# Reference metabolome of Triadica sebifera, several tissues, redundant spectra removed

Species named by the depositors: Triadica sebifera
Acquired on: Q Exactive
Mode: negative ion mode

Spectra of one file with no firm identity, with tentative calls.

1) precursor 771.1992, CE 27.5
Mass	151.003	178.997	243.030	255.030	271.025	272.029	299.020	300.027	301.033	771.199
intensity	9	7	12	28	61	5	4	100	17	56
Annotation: [M-H]- of C33H40O21; a weak lead is CC1OC(OCC2OC(Oc3c(-c4ccc(O)c(O)c4)oc4cc(O)cc(O)c4c3=O)C(O)C(O)C2OC2OC(CO)C(O)C(O)C2O)C(O)C(O)C1O or something close to it. Estimated probability 0.53.
Candidates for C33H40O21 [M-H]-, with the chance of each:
  quercetin-3-O-glc-1-3-rham-1-6-glucoside, CC1OC(OCC2OC(Oc3c(-c4ccc(O)c(O)c4)oc4cc(O)cc(O)c4c3=O)C(O)C(O)C2O)C(O)C(OC2OC(CO)C(O)C(O)C2O)C1O, p=19%
  Peruvianoside III, CC1OC(OCC2OC(Oc3c(-c4ccc(O)c(O)c4)oc4cc(O)cc(O)c4c3=O)C(OC3OC(CO)C(O)C(O)C3O)C(O)C2O)C(O)C(O)C1O, p=17%
  Quercetin 3-(2G-rhamnosylgentiobioside), CC1OC(OC2C(Oc3c(-c4ccc(O)c(O)c4)oc4cc(O)cc(O)c4c3=O)OC(COC3OC(CO)C(O)C(O)C3O)C(O)C2O)C(O)C(O)C1O, p=7%
  CC1OC(OCC2OC(Oc3c(-c4ccc(O)c(O)c4)oc4cc(O)cc(O)c4c3=O)C(O)C(O)C2OC2OC(CO)C(O)C(O)C2O)C(O)C(O)C1O, p=3%
  something else, p=54%
Assigned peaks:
  m/z 243.030 C13H7O5-
  m/z 300.027 C15H8O7-•
  m/z 771.199 C33H39O21- precursor

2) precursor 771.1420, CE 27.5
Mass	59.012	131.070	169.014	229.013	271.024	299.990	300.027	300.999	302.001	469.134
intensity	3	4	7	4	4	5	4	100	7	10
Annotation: Best ion formula, uncertain: C35H31O20-. Estimated probability 0.64.
Assigned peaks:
  m/z 169.014 C7H5O5-

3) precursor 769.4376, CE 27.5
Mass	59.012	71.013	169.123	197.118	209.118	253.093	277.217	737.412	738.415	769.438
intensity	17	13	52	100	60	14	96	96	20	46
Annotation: Best ion formula, uncertain: C40H65O14-. Estimated probability 0.51.
Assigned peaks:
  m/z 169.123 C10H17O2-
  m/z 197.118 C11H17O3-
  m/z 209.118 C12H17O3-
  m/z 253.093 C9H17O8-
  m/z 277.217 C18H29O2-
  m/z 737.412 C39H61O13- (loss of CH4O)
  m/z 769.438 C40H65O14- precursor

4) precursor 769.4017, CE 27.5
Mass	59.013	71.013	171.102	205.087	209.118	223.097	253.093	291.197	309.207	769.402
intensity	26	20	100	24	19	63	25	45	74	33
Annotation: Best ion formula, uncertain: C39H61O15-. Estimated probability 0.75.
Assigned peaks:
  m/z 171.102 C9H15O3-
  m/z 205.087 C12H13O3-
  m/z 209.118 C12H17O3-
  m/z 223.097 C12H15O4-
  m/z 253.093 C9H17O8-
  m/z 291.197 C18H27O3-
  m/z 309.207 C18H29O4-
  m/z 769.402 C39H61O15- precursor

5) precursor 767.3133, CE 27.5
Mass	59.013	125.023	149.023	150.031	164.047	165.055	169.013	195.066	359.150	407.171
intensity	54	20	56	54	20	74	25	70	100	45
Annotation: Fragments with one fitting formula: 150.031 C6H4N3O2-. No formula scored well. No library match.

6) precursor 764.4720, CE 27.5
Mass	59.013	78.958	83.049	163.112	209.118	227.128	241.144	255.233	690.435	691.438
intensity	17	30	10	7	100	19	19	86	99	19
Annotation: Tentatively the lipid PC 28:2;O2 (C36H68NO10P, [M+CH3COO]-). Estimated probability 0.51.
Assigned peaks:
  m/z 209.118 C12H17O3-
  m/z 227.128 C12H19O4-
  m/z 241.144 C13H21O4-
  m/z 255.233 C16H31O2-
  m/z 690.435 C35H65NO10P- (loss of C3H6O2)

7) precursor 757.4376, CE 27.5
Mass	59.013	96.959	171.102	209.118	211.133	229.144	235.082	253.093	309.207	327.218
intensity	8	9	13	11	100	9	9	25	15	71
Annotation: Best ion formula, uncertain: C39H65O14-. Estimated probability 0.63.
Assigned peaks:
  m/z 209.118 C12H17O3-
  m/z 211.133 C12H19O3-
  m/z 229.144 C12H21O4-
  m/z 235.082 C9H15O7-
  m/z 253.093 C9H17O8-
  m/z 309.207 C18H29O4-
  m/z 327.218 C18H31O5-

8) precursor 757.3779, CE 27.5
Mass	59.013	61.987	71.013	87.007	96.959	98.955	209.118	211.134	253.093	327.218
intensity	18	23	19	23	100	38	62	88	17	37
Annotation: Best ion formula, uncertain: C35H62ClO15-.

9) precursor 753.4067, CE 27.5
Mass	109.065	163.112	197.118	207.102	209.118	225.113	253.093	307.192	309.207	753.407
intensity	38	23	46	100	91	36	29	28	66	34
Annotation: Likely formula C39H62O14 ([M-H]-, ion C39H61O14-). Estimated probability 0.75.
Assigned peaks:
  m/z 197.118 C11H17O3-
  m/z 207.102 C12H15O3-
  m/z 209.118 C12H17O3-
  m/z 225.113 C12H17O4-
  m/z 253.093 C9H17O8-
  m/z 307.192 C18H27O4-
  m/z 309.207 C18H29O4-
  m/z 753.407 C39H61O14- precursor

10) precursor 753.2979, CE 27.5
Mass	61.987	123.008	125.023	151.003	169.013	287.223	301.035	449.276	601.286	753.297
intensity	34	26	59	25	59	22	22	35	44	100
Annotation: Tentative formulas, best first: C37H45N4O13- (87% of fragment height). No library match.

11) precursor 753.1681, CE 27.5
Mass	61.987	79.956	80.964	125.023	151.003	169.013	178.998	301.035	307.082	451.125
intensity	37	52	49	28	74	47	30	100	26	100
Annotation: Best ion formula, uncertain: C36H33O18-.

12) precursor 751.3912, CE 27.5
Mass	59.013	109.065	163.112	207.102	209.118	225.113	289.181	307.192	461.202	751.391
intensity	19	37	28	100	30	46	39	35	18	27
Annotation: Best ion formula, uncertain: C39H59O14-. Estimated probability 0.63.
Assigned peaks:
  m/z 207.102 C12H15O3-
  m/z 209.118 C12H17O3-
  m/z 225.113 C12H17O4-
  m/z 289.181 C18H25O3-
  m/z 307.192 C18H27O4-
  m/z 461.202 C21H33O11-
  m/z 751.391 C39H59O14- precursor

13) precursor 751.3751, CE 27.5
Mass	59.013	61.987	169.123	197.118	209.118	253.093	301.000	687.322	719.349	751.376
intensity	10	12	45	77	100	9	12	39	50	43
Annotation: Best ion formula, uncertain: C35H59O17-. Estimated probability 0.77.
Assigned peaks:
  m/z 197.118 C11H17O3-
  m/z 209.118 C12H17O3-
  m/z 253.093 C9H17O8-
  m/z 687.322 C33H51O15- (loss of C2H8O2)
  m/z 719.349 C34H55O16- (loss of CH4O)
  m/z 751.376 C35H59O17- precursor

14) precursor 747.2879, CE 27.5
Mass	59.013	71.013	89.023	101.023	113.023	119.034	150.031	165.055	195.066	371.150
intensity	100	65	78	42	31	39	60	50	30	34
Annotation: Fragments with one fitting formula: 150.031 C6H4N3O2-. No formula scored well. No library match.

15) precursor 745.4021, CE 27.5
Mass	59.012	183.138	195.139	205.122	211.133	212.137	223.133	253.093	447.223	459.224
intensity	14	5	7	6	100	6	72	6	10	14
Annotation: Best ion formula, uncertain: C37H61O15-. Estimated probability 0.59.
Assigned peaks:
  m/z 195.139 C12H19O2-
  m/z 211.133 C12H19O3-
  m/z 223.133 C13H19O3-
  m/z 253.093 C9H17O8-
  m/z 447.223 C21H35O10-
  m/z 459.224 C22H35O10-
